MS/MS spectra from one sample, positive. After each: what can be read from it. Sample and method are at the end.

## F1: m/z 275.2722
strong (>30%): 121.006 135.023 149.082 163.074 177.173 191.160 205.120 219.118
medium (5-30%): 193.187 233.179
The ion is C20H35+. A better scan would help confirm this. Some main peaks are unassigned, so the spectrum may be mixed. tR 29.3 min.

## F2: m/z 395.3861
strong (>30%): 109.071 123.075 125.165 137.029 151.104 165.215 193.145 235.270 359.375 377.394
The ion is C26H51O2+. A better scan would help confirm this. Some main peaks are unassigned, so the spectrum may be mixed. tR 28.9 min.

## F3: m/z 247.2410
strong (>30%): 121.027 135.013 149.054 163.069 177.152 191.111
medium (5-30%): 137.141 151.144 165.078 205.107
The ion is C18H31+. A better scan would help confirm this. Some main peaks are unassigned, so the spectrum may be mixed. tR 28.1 min.

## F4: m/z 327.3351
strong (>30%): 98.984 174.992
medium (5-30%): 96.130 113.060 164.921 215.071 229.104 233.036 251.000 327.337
Tentative composition C20H43N2O+. The call may need more than this one scan. tR 29.0 min.

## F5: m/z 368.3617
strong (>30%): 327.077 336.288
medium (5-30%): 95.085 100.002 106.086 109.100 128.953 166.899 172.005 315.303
Low-mass fragments fit 109.100 C8H13+, 106.086 C4H12NO2+, 95.085 C7H11+. tR 29.3 min.

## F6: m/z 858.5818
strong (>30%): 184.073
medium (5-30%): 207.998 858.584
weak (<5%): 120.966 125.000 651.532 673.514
Tentatively CCCCCCCCC=CCCCCCCCC(=O)OCC(COP(=O)([O-])OCC[N+](C)(C)C)OC(=O)CCCC=CCC1C(O)CC(O)C1C=CC(O)CCCCC or a related isomer (C46H84NO11P, [M+H]+). (p = 0.50). tR 29.6 min.
Assigned peaks: 184.073: C5H15NO4P+; 858.584: C46H85NO11P+ (precursor)

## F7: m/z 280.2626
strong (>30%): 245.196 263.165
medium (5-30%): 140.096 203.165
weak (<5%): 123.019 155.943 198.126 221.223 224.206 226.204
The ion is C18H34NO+. A better scan would help confirm this. Some main peaks are unassigned, so the spectrum may be mixed. tR 27.2 min.

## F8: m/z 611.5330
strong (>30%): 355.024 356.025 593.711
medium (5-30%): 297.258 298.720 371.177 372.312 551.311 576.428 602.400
Reads as siloxane background ion. A better scan would help confirm this. (p = 0.93). tR 27.7 min.

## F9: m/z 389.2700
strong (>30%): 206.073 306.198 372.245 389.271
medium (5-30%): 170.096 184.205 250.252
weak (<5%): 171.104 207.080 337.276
Precursor loses NH3 to 372.245. Low-mass fragments fit 170.096 C12H12N+. Candidate ion formulas, none certain: C24H38ClN2+ 0.46. tR 27.2 min.

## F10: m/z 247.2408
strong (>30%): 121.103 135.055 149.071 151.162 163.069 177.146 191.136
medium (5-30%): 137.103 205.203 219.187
The ion is C18H31+. A better scan would help confirm this. Some main peaks are unassigned, so the spectrum may be mixed. tR 29.2 min.

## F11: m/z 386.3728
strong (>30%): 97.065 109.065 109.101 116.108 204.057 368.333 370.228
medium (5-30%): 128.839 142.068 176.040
Low-mass fragments fit 109.101 C8H13+, 109.065 C7H9O+, 97.065 C6H9O+. tR 27.3 min.

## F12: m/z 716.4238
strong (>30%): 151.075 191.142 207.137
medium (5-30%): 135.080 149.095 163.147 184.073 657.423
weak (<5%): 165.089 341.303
Tentative composition C42H58N3O7+. (p = 0.67). tR 27.6 min.
Assigned peaks: 135.080: C9H11O+; 149.095: C10H13O+; 151.075: C9H11O2+; 163.147: C12H19+; 184.073: C9H12O4+•; 191.142: C13H19O+; 207.137: C13H19O2+; 341.303: C21H41O3+; 657.423: C41H57N2O5+
Candidates for C42H57N3O7 [M+H]+, with the chance of each: Cc1cc(C(C)(C)C)c(O)c(C)c1Cn1c(=O)n(Cc2c(C)cc(C(C)(C)C)c(O)c2C)c(=O)n(Cc2c(C)c(O)c(C(C)(C)C)c(O)c2C)c1=O (in silico), p=0.16; something else, p=0.84

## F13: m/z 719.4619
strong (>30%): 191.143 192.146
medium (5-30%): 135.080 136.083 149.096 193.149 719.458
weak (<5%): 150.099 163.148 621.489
Low-mass fragments fit 149.096 C10H13O+, 135.080 C9H11O+. tR 29.0 min.

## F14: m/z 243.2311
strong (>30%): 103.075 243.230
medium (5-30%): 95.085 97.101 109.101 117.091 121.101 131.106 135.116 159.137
C15H31O2+; most likely C15H30O2 as [M+H]+. No structure assigned. (p = 0.99). tR 28.0 min.
Assigned peaks: 95.085: C7H11+; 97.101: C7H13+; 103.075: C5H11O2+; 109.101: C8H13+; 117.091: C6H13O2+; 121.101: C9H13+; 131.106: C7H15O2+; 159.137: C9H19O2+; 243.230: C15H31O2+ (precursor)
Candidates for C15H30O2 [M+H]+, with the chance of each: Methyl tetradecanoate, CCCCCCCCCCCCCC(=O)OC, p=0.30; something else, p=0.70

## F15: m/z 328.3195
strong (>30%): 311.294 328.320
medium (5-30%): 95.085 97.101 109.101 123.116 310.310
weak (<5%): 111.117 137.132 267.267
[M+H]+ of C20H41NO2; probably NAE 18:0, CCCCCCCCCCCCCCCCCC(=O)NCCO or a near isomer. Class: Organonitrogen compounds. (p = 0.70). tR 27.5 min.
Assigned peaks: 95.085: C7H11+; 97.101: C7H13+; 109.101: C8H13+; 111.117: C8H15+; 123.116: C9H15+; 267.267: C18H35O+; 310.310: C20H40NO+; 311.294: C20H39O2+; 328.320: C20H42NO2+ (precursor)
Candidates for C20H41NO2 [M+H]+, with the chance of each: NAE 18:0, CCCCCCCCCCCCCCCCCC(=O)NCCO, p=0.70; something else, p=0.30

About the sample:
Sample origin: Mus musculus
Acquired on: LTQ Orbitrap Velos
Study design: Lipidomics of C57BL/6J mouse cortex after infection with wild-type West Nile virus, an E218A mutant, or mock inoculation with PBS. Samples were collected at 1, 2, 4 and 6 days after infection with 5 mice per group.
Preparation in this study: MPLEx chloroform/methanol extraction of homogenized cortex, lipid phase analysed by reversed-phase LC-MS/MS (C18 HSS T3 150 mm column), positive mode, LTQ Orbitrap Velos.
Treatment: mock (PBS)
Method: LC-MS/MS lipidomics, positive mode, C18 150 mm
Material: brain cortex
Extract: MPLEx chloroform/methanol, lipid phase
Time: 6 days
Strain: C57BL/6J
Title: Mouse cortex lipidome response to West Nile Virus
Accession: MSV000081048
